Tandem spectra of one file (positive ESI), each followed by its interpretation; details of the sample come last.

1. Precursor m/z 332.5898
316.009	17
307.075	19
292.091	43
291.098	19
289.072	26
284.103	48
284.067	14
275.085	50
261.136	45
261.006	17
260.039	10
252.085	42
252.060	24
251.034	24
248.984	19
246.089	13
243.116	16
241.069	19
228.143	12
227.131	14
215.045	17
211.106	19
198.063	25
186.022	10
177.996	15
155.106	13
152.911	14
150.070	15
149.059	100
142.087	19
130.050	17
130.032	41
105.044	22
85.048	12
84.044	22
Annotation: Fragments with one fitting formula: 130.050 C5H8NO3+, 84.044 C4H6NO+. No formula scored well. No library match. RT = 2.7 min

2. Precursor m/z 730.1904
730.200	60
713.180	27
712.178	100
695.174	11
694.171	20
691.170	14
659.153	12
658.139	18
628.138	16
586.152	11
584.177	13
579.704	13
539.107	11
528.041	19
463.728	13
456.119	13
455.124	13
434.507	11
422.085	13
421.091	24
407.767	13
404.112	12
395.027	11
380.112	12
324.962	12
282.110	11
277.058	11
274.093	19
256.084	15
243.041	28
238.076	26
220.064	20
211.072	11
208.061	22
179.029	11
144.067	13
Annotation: Neutral losses: H2O to 712.178, 2 H2O to 694.171. No formula scored well. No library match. RT = 1.5 min

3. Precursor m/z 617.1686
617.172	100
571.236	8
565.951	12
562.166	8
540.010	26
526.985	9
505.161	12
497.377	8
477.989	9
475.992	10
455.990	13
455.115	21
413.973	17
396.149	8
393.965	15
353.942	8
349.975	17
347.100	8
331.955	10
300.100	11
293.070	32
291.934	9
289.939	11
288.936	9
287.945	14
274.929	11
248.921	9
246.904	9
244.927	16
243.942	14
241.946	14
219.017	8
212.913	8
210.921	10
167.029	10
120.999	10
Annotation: [2M+Na]+ of C11H15N5O3S, probably 5'-methylthioadenosine, CSCC1OC(n2cnc3c(N)ncnc32)C(O)C1O. This ion alone may not settle the call. Confidence 0.88. RT = 3.0 min

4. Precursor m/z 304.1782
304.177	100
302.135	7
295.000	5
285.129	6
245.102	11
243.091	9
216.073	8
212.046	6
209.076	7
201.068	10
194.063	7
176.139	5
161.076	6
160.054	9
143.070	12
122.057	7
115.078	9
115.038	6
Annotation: Best ion formula, uncertain: C14H26NO6+. This scan alone may not settle the call. RT = 2.8 min

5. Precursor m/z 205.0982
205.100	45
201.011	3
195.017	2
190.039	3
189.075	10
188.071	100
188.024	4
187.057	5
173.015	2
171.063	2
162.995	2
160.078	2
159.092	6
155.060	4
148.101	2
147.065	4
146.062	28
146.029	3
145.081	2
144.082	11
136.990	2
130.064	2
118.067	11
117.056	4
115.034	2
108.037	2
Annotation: [M+H]+ of C11H12N2O2, probably Tryptophan, NC(Cc1c[nH]c2ccccc12)C(=O)O. This scan alone may not settle the call. Confidence 0.74. RT = 1.4 min.
Annotated peaks: 144.082: C10H10N+ (loss of CH3NO2); 155.060: C10H7N2+ (loss of CH6O2); 159.092: C10H11N2+ tryptophan immonium; 188.071: C11H10NO2+ (loss of NH3); 205.100: C11H13N2O2+ precursor
Ranked candidates for C11H12N2O2 [M+H]+: 74% Tryptophan, NC(Cc1c[nH]c2ccccc12)C(=O)O; 3% 2-(1H-indol-3-ylmethylamino)acetic acid, O=C(O)CNCc1c[nH]c2ccccc12; 23% other

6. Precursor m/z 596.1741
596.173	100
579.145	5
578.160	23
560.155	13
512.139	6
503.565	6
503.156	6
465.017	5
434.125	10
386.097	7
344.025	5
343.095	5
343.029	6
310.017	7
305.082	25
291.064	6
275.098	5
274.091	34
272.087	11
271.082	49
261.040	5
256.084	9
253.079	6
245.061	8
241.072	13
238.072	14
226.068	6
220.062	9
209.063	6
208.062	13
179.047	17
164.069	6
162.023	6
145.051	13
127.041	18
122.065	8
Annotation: Neutral losses: NH3 to 579.145, 2 H2O to 560.155, C6H10O5 to 434.125. Candidate ion formulas, none certain: C28H31NNaO12+ (96% of fragment height); C25H30N3O14+ (96% of fragment height). Top candidate: [M+Na]+ of C28H31NO12. If C28H31NNaO12+: assigned ions: 579.145 C28H28NaO12+, 578.160 C28H29NNaO11+, 310.017 C10H9NNaO9+, 305.082 C19H13O4+, 275.098 C8H19O10+, 271.082 C12H15O7+, 261.040 C13H9O6+, 256.084 C11H14NO6+, 245.061 C17H9O2+, 241.072 C11H13O6+, 238.072 C11H12NO5+, 226.068 C8H13NNaO5+, 220.062 C11H10NO4+, 208.062 C10H10NO4+, 179.047 C11H8NaO+, 164.069 C7H11NNaO2+, 145.051 C6H9O4+. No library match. RT = 1.5 min

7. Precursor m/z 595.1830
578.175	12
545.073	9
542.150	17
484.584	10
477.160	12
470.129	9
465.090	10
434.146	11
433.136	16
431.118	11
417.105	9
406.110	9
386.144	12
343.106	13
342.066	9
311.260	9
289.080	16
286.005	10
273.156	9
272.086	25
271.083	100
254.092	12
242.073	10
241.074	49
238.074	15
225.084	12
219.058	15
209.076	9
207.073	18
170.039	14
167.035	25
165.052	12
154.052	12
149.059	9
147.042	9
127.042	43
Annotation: Best ion formula, uncertain: C24H35O17+. This scan alone may not settle the call. Much of the strong signal is not assigned to this ion. RT = 1.7 min

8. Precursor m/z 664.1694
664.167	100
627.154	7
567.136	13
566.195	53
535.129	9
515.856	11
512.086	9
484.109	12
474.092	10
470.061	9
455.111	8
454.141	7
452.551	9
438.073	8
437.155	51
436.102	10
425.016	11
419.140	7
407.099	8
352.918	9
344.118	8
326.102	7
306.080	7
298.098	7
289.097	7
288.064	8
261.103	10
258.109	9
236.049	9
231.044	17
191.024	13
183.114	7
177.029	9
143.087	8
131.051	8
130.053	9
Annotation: Neutral losses: H3PO4 to 566.195, C5H7NO3 to 535.129, C6H12O6 to 484.109. Fragments with one fitting formula: 143.087 C11H11+. No formula scored well. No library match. RT = 2.5 min

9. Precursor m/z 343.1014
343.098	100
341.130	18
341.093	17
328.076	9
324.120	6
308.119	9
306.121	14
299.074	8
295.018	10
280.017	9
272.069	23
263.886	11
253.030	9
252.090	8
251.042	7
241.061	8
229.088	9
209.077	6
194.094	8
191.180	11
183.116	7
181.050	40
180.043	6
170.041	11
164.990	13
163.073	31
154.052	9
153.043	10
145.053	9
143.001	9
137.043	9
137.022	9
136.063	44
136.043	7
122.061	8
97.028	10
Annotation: Best ion formula, uncertain: C13H20NaO9+. This ion alone may not settle the call. RT = 1.5 min

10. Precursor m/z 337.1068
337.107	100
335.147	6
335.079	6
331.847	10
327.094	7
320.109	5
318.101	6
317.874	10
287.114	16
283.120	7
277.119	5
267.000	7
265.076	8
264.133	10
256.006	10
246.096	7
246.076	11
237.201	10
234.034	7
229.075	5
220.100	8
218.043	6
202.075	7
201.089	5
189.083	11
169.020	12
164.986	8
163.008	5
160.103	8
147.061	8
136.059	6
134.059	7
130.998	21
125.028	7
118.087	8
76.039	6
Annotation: Fragments with one fitting formula: 118.087 C5H12NO2+, 76.039 C2H6NO2+. No formula scored well. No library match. RT = 2.2 min

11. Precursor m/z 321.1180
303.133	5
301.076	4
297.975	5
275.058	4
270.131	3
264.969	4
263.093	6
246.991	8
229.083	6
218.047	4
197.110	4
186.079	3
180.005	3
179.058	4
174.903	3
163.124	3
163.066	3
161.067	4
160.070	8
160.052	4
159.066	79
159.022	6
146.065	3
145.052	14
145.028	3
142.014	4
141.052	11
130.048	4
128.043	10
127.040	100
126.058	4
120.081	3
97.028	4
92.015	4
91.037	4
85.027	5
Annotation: C13H21O9+; most likely C13H20O9 as [M+H]+. No structure assigned. Confidence 0.76. RT = 2.0 min.
Annotated peaks: 127.040: C6H7O3+; 159.066: C7H11O4+

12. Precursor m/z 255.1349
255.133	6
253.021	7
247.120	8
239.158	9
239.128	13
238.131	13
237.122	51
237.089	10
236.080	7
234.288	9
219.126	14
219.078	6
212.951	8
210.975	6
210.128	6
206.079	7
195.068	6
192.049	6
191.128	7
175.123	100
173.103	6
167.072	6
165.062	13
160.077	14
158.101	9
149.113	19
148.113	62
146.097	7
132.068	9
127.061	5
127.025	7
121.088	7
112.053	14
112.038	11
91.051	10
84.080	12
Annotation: [M+H]+ of C12H18N2O4, probably pyrraline, NC(CCCCn1c(C=O)ccc1CO)C(=O)O. Confidence 0.82. RT = 1.7 min.
Annotated peaks: 84.080: C5H10N+; 91.051: C2H7N2O2+; 146.097: C10H12N+; 148.113: C10H14N+; 160.077: C10H10NO+ (loss of C2H9NO3); 175.123: C11H15N2+ (loss of CH4O4); 237.122: C12H17N2O3+ (loss of H2O); 238.131: C12H18N2O3+•; 255.133: C12H19N2O4+ precursor
Ranked candidates for C12H18N2O4 [M+H]+: 82% pyrraline, NC(CCCCn1c(C=O)ccc1CO)C(=O)O; 18% other

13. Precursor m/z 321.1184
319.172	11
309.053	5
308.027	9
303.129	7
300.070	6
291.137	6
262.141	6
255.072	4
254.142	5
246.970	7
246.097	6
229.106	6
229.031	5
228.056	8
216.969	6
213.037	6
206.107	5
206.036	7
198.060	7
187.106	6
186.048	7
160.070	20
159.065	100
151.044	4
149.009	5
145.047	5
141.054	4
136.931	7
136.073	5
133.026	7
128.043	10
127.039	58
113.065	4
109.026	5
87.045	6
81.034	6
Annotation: C13H21O9+; most likely C13H20O9 as [M+H]+. No structure assigned. Confidence 0.74. RT = 1.5 min.
Annotated peaks: 81.034: C5H5O+; 87.045: C4H7O2+; 127.039: C6H7O3+; 141.054: C7H9O3+; 149.009: C4H5O6+; 159.065: C7H11O4+; 229.106: C11H17O5+ (loss of C2H4O4); 255.072: C8H15O9+ (loss of C5H6)

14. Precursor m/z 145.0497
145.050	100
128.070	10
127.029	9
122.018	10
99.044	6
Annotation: Composition C6H9O4+; not identified further. RT = 2.8 min

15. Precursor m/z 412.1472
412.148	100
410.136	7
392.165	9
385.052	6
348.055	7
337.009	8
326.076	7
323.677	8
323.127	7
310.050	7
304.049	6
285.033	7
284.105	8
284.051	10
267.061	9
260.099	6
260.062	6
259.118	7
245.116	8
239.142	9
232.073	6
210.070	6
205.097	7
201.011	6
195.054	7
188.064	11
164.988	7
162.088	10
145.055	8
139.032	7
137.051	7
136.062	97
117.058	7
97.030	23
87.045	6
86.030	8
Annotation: Fragments with one fitting formula: 97.030 C5H5O2+, 87.045 C4H7O2+. No formula scored well. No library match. RT = 1.7 min

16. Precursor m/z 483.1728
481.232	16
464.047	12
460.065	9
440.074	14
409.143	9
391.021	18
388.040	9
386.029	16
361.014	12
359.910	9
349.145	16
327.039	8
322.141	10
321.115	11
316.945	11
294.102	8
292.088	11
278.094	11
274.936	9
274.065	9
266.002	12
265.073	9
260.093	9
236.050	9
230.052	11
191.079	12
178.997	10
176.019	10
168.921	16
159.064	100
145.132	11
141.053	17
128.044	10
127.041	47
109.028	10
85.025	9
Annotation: Best ion formula, uncertain: C19H31O14+. This scan alone may not settle the call. Much of the strong signal is not assigned to this ion. RT = 2.5 min

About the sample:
Species: Mus musculus
MS platform: maXis
Preparation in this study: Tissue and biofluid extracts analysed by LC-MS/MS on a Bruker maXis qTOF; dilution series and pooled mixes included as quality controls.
Material: liver
Treatment: poly I:C, no Streptococcus
Study: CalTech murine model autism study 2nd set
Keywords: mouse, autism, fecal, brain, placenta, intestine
